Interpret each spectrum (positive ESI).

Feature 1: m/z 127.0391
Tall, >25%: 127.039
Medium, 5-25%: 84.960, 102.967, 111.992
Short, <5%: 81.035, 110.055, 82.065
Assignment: Best ion formula, uncertain: C6H7O3+. This scan alone may not settle the call. Observed at 0.7 min.

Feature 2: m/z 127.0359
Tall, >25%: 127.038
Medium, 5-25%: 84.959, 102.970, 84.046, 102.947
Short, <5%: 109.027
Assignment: Reads as inorganic or metal-containing ion. Observed at 0.9 min.

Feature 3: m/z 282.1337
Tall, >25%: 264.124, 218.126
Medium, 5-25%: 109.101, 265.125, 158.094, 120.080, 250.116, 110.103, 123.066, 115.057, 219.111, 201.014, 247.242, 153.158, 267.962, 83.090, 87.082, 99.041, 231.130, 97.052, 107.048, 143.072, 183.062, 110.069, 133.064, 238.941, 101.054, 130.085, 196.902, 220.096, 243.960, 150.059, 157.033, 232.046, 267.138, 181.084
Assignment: Ion C14H20NO5+, likely [M+H]+ of C14H19NO5; structure open. Observed at 0.7 min.

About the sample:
Organism or sample type: Homo sapiens
MS platform: impact
Extract: ethanol-water (9:1)
Time: day 12
Clinical group: healthy
Material: feces
Method: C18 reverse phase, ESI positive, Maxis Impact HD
Data set: Malawi Legume Study
Keywords: Stool, metabolomics
